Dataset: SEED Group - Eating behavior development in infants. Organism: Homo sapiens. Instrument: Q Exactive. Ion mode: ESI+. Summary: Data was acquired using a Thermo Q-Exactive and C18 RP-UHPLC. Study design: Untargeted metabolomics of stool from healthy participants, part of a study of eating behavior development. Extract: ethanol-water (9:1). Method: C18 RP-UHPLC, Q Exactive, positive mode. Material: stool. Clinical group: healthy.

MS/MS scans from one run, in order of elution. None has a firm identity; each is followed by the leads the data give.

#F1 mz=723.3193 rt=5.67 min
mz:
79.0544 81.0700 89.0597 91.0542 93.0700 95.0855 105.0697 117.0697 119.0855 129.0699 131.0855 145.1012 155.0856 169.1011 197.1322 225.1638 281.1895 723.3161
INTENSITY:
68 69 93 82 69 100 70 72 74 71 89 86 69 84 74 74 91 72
Likely formula C34H52O15 ([M+Na]+, ion C34H52NaO15+). This ion alone may not settle the call. Confidence 0.84.
Peak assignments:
  723.3161 = precursor
  281.1895 = C20H25O+
  225.1638 = C17H21+
  197.1322 = C15H17+
  169.1011 = C13H13+
  155.0856 = C12H11+
  145.1012 = C11H13+
  131.0855 = C10H11+
  129.0699 = C10H9+
  119.0855 = C9H11+
  117.0697 = C9H9+
  105.0697 = C8H9+
  95.0855 = C7H11+
  93.0700 = C7H9+
  91.0542 = C7H7+
  89.0597 = C4H9O2+
  81.0700 = C6H9+
  79.0544 = C6H7+

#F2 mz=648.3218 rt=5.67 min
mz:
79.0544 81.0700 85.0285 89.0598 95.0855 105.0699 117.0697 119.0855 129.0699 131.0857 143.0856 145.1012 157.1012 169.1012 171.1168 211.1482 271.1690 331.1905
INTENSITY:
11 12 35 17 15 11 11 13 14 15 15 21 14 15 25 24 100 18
Tentative composition C30H50NO14+. Confidence 0.59.
Peak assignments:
  331.1905 = C20H27O4+
  271.1690 = C18H23O2+
  211.1482 = C16H19+
  171.1168 = C13H15+
  169.1012 = C13H13+
  157.1012 = C12H13+
  145.1012 = C11H13+
  143.0856 = C11H11+
  131.0857 = C10H11+
  129.0699 = C10H9+
  119.0855 = C9H11+
  117.0697 = C9H9+
  105.0699 = C8H9+
  95.0855 = C7H11+
  89.0598 = C4H9O2+
  85.0285 = C4H5O2+
  81.0700 = C6H9+
  79.0544 = C6H7+

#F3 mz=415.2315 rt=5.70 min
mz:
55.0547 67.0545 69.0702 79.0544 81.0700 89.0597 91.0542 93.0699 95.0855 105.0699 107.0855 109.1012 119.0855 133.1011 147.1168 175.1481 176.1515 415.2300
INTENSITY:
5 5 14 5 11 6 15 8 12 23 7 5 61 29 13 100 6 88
Likely formula C21H34O8 ([M+H]+, ion C21H35O8+). Confidence 0.89.
Peak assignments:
  415.2300 = precursor
  175.1481 = C13H19+
  147.1168 = C11H15+
  119.0855 = C9H11+
  109.1012 = C8H13+
  107.0855 = C8H11+
  105.0699 = C8H9+
  95.0855 = C7H11+
  93.0699 = C7H9+
  91.0542 = C7H7+
  89.0597 = C4H9O2+
  81.0700 = C6H9+
  79.0544 = C6H7+
  69.0702 = C5H9+
  67.0545 = C5H7+
  55.0547 = C4H7+
Candidates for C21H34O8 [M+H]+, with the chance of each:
  CC(=O)OC(C)C=CC1=C(C)CC(OC2OC(CO)C(O)C(O)C2O)CC1(C)C (in silico), p=0.11
  none of these, p=0.89

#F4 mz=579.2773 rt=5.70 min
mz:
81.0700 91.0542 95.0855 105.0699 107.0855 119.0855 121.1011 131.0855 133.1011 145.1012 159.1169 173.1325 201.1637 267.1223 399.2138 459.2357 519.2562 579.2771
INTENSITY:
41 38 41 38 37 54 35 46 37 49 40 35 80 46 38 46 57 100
Tentative composition C28H44NaO11+. Confidence 0.59.
Peak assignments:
  579.2771 = precursor
  519.2562 = C26H40NaO9+ (C2H4O2 lost)
  399.2138 = C22H32NaO5+
  267.1223 = C14H19O5+
  201.1637 = C15H21+
  173.1325 = C13H17+
  159.1169 = C12H15+
  145.1012 = C11H13+
  131.0855 = C10H11+
  121.1011 = C9H13+
  119.0855 = C9H11+
  107.0855 = C8H11+
  105.0699 = C8H9+
  95.0855 = C7H11+
  91.0542 = C7H7+
  81.0700 = C6H9+

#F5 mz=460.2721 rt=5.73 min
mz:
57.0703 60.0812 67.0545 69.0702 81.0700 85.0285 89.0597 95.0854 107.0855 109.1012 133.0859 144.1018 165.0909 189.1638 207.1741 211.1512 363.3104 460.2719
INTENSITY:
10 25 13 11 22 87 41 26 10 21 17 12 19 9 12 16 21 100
Tentative composition C23H42NO6S+. Confidence 0.67.
Peak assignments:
  460.2719 = precursor
  211.1512 = C13H23S+
  207.1741 = C14H23O+
  189.1638 = C14H21+
  165.0909 = C10H13O2+
  144.1018 = C7H14NO2+
  109.1012 = C8H13+
  107.0855 = C8H11+
  95.0854 = C7H11+
  85.0285 = C4H5O2+
  81.0700 = C6H9+
  69.0702 = C5H9+
  67.0545 = C5H7+
  60.0812 = C3H10N+
  57.0703 = C4H9+

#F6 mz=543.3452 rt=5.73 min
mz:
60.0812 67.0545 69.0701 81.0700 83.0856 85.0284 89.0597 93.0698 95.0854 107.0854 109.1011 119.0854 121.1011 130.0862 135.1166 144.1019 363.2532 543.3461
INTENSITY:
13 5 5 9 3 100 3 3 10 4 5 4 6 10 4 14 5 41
Formula candidates: C28H51N2O6S+, score 0.57. If C28H51N2O6S+: fragment formulas: 363.2532 C22H35O4+, 144.1019 C7H14NO2+, 135.1166 C10H15+, 130.0862 C6H12NO2+, 121.1011 C9H13+, 109.1011 C8H13+, 95.0854 C7H11+, 85.0284 C4H5O2+, 81.0700 C6H9+, 69.0701 C5H9+, 67.0545 C5H7+, 60.0812 C3H10N+.

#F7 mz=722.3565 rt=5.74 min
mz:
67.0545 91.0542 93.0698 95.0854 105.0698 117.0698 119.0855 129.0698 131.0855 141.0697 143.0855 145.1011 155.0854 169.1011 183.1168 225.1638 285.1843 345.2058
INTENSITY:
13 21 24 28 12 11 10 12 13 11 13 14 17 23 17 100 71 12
Formula candidates: C33H56NO16+, score 0.33. By mass alone: 169.1011 C13H13+, 155.0854 C12H11+, 145.1011 C11H13+, 143.0855 C11H11+, 141.0697 C11H9+, 131.0855 C10H11+, 129.0698 C10H9+, 119.0855 C9H11+, 117.0698 C9H9+, 105.0698 C8H9+, 95.0854 C7H11+, 93.0698 C7H9+, 91.0542 C7H7+, 67.0545 C5H7+.

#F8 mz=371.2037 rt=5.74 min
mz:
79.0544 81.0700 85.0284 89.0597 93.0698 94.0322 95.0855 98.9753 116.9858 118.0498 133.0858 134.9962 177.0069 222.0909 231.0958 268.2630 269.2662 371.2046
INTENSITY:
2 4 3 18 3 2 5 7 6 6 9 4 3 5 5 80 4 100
Tentative composition C17H32NaO7+. This ion alone may not settle the call.

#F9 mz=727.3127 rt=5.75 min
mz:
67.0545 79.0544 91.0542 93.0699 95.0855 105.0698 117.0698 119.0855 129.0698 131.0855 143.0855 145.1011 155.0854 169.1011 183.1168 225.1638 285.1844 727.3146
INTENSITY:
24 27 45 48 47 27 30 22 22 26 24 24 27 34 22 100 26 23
Formula candidates: C30H51N2O18+, score 0.71; C42H47O11+, score 0.10. If C30H51N2O18+: main product ions: 285.1844 C19H25O2+, 225.1638 C17H21+, 183.1168 C14H15+, 169.1011 C13H13+, 155.0854 C12H11+, 145.1011 C11H13+, 143.0855 C11H11+, 131.0855 C10H11+, 129.0698 C10H9+, 119.0855 C9H11+, 117.0698 C9H9+, 105.0698 C8H9+, 95.0855 C7H11+, 93.0699 C7H9+, 91.0542 C7H7+, 79.0544 C6H7+, 67.0545 C5H7+.

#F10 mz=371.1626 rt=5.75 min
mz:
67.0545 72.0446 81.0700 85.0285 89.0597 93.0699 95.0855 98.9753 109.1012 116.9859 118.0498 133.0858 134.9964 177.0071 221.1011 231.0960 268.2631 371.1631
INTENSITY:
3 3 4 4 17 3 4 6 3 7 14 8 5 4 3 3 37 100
Tentative composition C18H28O6P+. May be an in-source fragment.

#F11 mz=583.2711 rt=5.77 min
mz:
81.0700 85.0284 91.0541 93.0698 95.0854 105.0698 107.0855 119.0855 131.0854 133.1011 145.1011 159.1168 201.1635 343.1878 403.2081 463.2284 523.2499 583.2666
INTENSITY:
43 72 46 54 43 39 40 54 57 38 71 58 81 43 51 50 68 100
Formula candidates: C24H43N2O14+, score 0.31. Mass differences fit C2H4O2 to 523.2499, C6H12O6 to 403.2081. By mass alone: 159.1168 C12H15+, 145.1011 C11H13+, 131.0854 C10H11+, 119.0855 C9H11+, 107.0855 C8H11+, 105.0698 C8H9+, 95.0854 C7H11+, 93.0698 C7H9+, 91.0541 C7H7+, 85.0284 C4H5O2+, 81.0700 C6H9+.

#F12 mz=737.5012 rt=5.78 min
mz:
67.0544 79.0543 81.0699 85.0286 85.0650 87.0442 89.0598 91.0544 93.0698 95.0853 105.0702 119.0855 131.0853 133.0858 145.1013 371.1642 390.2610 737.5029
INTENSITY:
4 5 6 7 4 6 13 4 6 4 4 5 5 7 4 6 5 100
Likely PPG (12), CC(O)COC(C)COC(C)COC(C)COC(C)COC(C)COC(C)COC(C)COC(C)COC(C)COC(C)COC(C)CO (C36H74O13, [M+Na]+). This ion alone may not settle the call. Confidence 0.71.
Peak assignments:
  737.5029 = precursor
  145.1013 = C11H13+
  131.0853 = C10H11+
  119.0855 = C9H11+
  105.0702 = C8H9+
  95.0853 = C7H11+
  93.0698 = C7H9+
  91.0544 = C7H7+
  89.0598 = C4H9O2+ from *COC(C)CO
  87.0442 = C4H7O2+
  85.0650 = C5H9O+
  85.0286 = C4H5O2+
  81.0699 = C6H9+
  79.0543 = C6H7+
  67.0544 = C5H7+

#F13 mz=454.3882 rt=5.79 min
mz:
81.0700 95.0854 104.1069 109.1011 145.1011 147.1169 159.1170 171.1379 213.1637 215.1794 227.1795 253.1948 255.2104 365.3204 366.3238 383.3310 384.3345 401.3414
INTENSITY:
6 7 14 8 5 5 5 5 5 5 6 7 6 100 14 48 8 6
[M+NH4]+ of C27H48O4; probably 5beta-cholestane-3alpha,7alpha,12alpha,26-tetrol, CC(CO)CCCC(C)C1CCC2C3C(O)CC4CC(O)CCC4(C)C3CC(O)C12C or a near isomer. Class: Steroids and steroid derivatives. Confidence 0.87.
Peak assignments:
  401.3414 = C27H45O2+ (2 H2O + NH3 lost)
  383.3310 = C27H43O+ (H9NO3 lost)
  365.3204 = C27H41+ (H11NO4 lost)
  227.1795 = C17H23+
  215.1794 = C16H23+
  213.1637 = C16H21+
  171.1379 = C10H19O2+
  159.1170 = C12H15+
  147.1169 = C11H15+
  145.1011 = C11H13+
  109.1011 = C8H13+
  95.0854 = C7H11+
  81.0700 = C6H9+
Candidates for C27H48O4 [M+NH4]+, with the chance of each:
  Cholestane-3,7,12,25-tetrol, CC(CCCC(C)(C)O)C1CCC2C3C(O)CC4CC(O)CCC4(C)C3CC(O)C12C, p=0.11
  5beta-cholestane-3alpha,7alpha,12alpha,26-tetrol, CC(CO)CCCC(C)C1CCC2C3C(O)CC4CC(O)CCC4(C)C3CC(O)C12C, p=0.08
  5beta-cholestane-3alpha,7alpha,12alpha,24-tetrol, CC(C)C(O)CCC(C)C1CCC2C3C(O)CC4CC(O)CCC4(C)C3CC(O)C12C, p=0.05
  5beta-Cholestane-3alpha,7alpha,12alpha,23-tetrol, CC(C)CC(O)CC(C)C1CCC2C3C(O)CC4CC(O)CCC4(C)C3CC(O)C12C, p=0.03
  none of these, p=0.73

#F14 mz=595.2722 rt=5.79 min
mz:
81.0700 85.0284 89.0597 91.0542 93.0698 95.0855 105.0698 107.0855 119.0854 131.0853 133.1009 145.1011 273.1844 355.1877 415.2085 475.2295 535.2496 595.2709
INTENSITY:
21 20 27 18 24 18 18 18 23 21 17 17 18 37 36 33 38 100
Tentative composition C28H44NaO12+. This ion alone may not settle the call. Confidence 0.69.
Peak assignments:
  595.2709 = precursor
  535.2496 = C26H40NaO10+ (C2H4O2 lost)
  475.2295 = C24H36NaO8+
  415.2085 = C22H32NaO6+
  355.1877 = C20H28NaO4+
  273.1844 = C18H25O2+
  145.1011 = C11H13+
  131.0853 = C10H11+
  119.0854 = C9H11+
  107.0855 = C8H11+
  105.0698 = C8H9+
  95.0855 = C7H11+
  93.0698 = C7H9+
  91.0542 = C7H7+
  89.0597 = C4H9O2+
  85.0284 = C4H5O2+
  81.0700 = C6H9+

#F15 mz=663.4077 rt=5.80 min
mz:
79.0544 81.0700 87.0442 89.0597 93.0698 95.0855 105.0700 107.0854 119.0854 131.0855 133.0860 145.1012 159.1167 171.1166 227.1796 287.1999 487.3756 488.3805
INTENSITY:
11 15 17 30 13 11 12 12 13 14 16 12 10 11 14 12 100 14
Mass differences fit C6H8O6 to 487.3756. By mass alone: 171.1166 C13H15+, 159.1167 C12H15+, 145.1012 C11H13+, 131.0855 C10H11+, 119.0854 C9H11+, 107.0854 C8H11+, 105.0700 C8H9+, 95.0855 C7H11+, 93.0698 C7H9+, 89.0597 C4H9O2+, 87.0442 C4H7O2+, 81.0700 C6H9+, 79.0544 C6H7+.

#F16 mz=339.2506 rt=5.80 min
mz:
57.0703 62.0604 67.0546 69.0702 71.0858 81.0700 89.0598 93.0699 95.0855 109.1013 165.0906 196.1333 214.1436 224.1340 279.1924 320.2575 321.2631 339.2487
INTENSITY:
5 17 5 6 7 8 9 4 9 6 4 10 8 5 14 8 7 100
Likely formula C18H36O4 ([M+Na]+, ion C18H36NaO4+). Confidence 0.94.
Peak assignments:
  339.2487 = precursor
  279.1924 = C15H28NaO3+ (C3H8O lost)
  109.1013 = C8H13+
  95.0855 = C7H11+
  93.0699 = C7H9+
  81.0700 = C6H9+
  71.0858 = C5H11+
  69.0702 = C5H9+
  67.0546 = C5H7+
  57.0703 = C4H9+

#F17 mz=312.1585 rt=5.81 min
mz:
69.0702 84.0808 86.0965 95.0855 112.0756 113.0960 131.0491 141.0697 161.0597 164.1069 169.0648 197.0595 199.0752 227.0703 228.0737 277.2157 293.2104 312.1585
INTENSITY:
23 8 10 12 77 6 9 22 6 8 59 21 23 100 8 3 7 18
Likely Piperettine, O=C(C=CC=CC=Cc1ccc2c(c1)OCO2)N1CCCCC1 (C19H21NO3, [M+H]+). Class: Benzodioxoles. Confidence 0.72.
Peak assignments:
  312.1585 = precursor
  227.0703 = C14H11O3+ from *C(=O)C=CC=CC=Cc1ccc2c(c1)OCO2
  199.0752 = C13H11O2+ from *C=CC=CC=Cc1ccc2c(c1)OCO2
  197.0595 = C13H9O2+
  169.0648 = C12H9O+
  164.1069 = C10H14NO+ from *C=CC=CC(=O)N1CCCCC1
  161.0597 = C10H9O2+
  141.0697 = C11H9+
  131.0491 = C9H7O+
  113.0960 = C7H13O+
  112.0756 = C6H10NO+ from *C(=O)N1CCCCC1
  95.0855 = C7H11+
  86.0965 = C5H12N+ from *N1CCCCC1
  84.0808 = C5H10N+ tetrahydropyridinium (piperidine type)
  69.0702 = C5H9+
Candidates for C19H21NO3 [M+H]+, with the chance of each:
  Piperettine, O=C(C=CC=CC=Cc1ccc2c(c1)OCO2)N1CCCCC1, p=0.72
  none of these, p=0.28

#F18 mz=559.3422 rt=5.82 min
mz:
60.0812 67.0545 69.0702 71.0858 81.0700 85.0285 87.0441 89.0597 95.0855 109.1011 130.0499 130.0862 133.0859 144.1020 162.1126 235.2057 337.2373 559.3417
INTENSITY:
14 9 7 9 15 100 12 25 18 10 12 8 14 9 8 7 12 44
By mass alone: 162.1126 C7H16NO3+, 144.1020 C7H14NO2+, 130.0862 C6H12NO2+, 130.0499 C5H8NO3+, 109.1011 C8H13+, 95.0855 C7H11+, 89.0597 C4H9O2+, 87.0441 C4H7O2+, 85.0285 C4H5O2+, 81.0700 C6H9+, 71.0858 C5H11+, 69.0702 C5H9+, 67.0545 C5H7+, 60.0812 C3H10N+.

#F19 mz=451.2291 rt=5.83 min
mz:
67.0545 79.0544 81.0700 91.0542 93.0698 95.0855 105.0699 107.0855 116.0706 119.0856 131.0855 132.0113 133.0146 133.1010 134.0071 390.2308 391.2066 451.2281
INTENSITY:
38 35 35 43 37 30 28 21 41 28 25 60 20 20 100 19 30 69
Likely formula C22H36O8 ([M+Na]+, ion C22H36NaO8+). A better scan would help confirm this. Confidence 0.90.
Peak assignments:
  451.2281 = precursor
  131.0855 = C10H11+
  119.0856 = C9H11+
  107.0855 = C8H11+
  105.0699 = C8H9+
  95.0855 = C7H11+
  93.0698 = C7H9+
  91.0542 = C7H7+
  81.0700 = C6H9+
  79.0544 = C6H7+
  67.0545 = C5H7+

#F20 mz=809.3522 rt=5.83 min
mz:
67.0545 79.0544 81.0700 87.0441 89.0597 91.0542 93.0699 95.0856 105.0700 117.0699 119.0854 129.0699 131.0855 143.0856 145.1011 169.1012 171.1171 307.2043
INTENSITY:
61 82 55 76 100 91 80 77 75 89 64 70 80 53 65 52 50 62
By mass alone: 171.1171 C13H15+, 169.1012 C13H13+, 145.1011 C11H13+, 143.0856 C11H11+, 131.0855 C10H11+, 129.0699 C10H9+, 119.0854 C9H11+, 117.0699 C9H9+, 105.0700 C8H9+, 95.0856 C7H11+, 93.0699 C7H9+, 91.0542 C7H7+, 89.0597 C4H9O2+, 87.0441 C4H7O2+, 81.0700 C6H9+, 79.0544 C6H7+, 67.0545 C5H7+.

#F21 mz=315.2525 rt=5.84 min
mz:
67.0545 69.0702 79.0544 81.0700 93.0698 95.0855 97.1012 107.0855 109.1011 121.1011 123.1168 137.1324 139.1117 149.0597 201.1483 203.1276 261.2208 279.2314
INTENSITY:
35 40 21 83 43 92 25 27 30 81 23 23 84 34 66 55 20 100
A weak lead: FA 18:1;O2, C18H34O4, [M+H]+. Confidence 0.54.
Peak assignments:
  279.2314 = C18H31O2+ (2 H2O lost)
  261.2208 = C18H29O+ (3 H2O lost)
  203.1276 = C10H19O4+
  201.1483 = C11H21O3+
  139.1117 = C9H15O+
  137.1324 = C10H17+
  123.1168 = C9H15+
  121.1011 = C9H13+
  109.1011 = C8H13+
  107.0855 = C8H11+
  97.1012 = C7H13+
  95.0855 = C7H11+
  93.0698 = C7H9+
  81.0700 = C6H9+
  79.0544 = C6H7+
  69.0702 = C5H9+
  67.0545 = C5H7+

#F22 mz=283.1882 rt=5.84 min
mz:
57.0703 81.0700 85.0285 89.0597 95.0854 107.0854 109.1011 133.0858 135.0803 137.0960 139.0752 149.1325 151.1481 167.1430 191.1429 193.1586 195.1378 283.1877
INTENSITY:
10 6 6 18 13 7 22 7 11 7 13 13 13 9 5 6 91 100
By mass alone: 89.0597 C4H9O2+, 81.0700 C6H9+, 57.0703 C4H9+.

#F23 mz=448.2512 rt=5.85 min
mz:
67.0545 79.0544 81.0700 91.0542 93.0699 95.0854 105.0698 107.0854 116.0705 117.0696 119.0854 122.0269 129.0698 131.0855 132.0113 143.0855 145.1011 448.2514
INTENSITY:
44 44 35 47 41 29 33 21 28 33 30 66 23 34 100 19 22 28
Formula candidates: C25H38NO4S+, score 0.90. The first would be C25H37NO4S as [M+H]+. If C25H38NO4S+: assigned ions: 145.1011 C11H13+, 143.0855 C11H11+, 132.0113 C4H6NO2S+, 131.0855 C10H11+, 129.0698 C10H9+, 122.0269 C3H8NO2S+, 119.0854 C9H11+, 117.0696 C9H9+, 116.0705 C5H10NO2+, 107.0854 C8H11+, 105.0698 C8H9+, 95.0854 C7H11+, 93.0699 C7H9+, 91.0542 C7H7+, 81.0700 C6H9+, 79.0544 C6H7+, 67.0545 C5H7+.

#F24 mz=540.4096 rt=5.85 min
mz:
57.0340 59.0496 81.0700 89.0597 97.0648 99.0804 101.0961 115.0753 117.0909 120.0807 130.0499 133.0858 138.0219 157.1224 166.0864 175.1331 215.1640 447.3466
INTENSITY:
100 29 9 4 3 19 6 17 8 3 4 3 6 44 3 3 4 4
Likely formula C27H54O9 ([M+NH4]+, ion C27H58NO9+). Class: Organooxygen compounds. Confidence 0.88.
Peak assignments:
  157.1224 = C9H17O2+
  117.0909 = C6H13O2+
  115.0753 = C6H11O2+
  101.0961 = C6H13O+
  99.0804 = C6H11O+
  81.0700 = C6H9+
  59.0496 = C3H7O+
  57.0340 = C3H5O+
Candidates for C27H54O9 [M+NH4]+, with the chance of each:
  C=CCOCC(C)OCC(C)OCC(C)OCC(C)OCC(C)OCC(C)OCC(C)OCC(C)O (in silico), p=0.19
  C=CCOC(C)COC(C)COC(C)COC(C)COC(C)COC(C)COC(C)COC(C)CO (in silico), p=0.03
  none of these, p=0.78

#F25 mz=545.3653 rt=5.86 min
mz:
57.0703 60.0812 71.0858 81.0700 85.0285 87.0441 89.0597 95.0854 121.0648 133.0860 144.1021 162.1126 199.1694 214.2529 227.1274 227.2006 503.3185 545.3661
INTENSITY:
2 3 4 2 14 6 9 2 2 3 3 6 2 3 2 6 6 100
Likely formula C27H54O9 ([M+Na]+, ion C27H54NaO9+). This ion alone may not settle the call. Confidence 0.71.
Peak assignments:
  545.3661 = precursor
  503.3185 = C24H48NaO9+ (C3H6 lost)
  227.2006 = C14H27O2+
  227.1274 = C12H19O4+
  199.1694 = C12H23O2+
  121.0648 = C8H9O+
  95.0854 = C7H11+
  89.0597 = C4H9O2+
  87.0441 = C4H7O2+
  85.0285 = C4H5O2+
  81.0700 = C6H9+
  71.0858 = C5H11+
  57.0703 = C4H9+
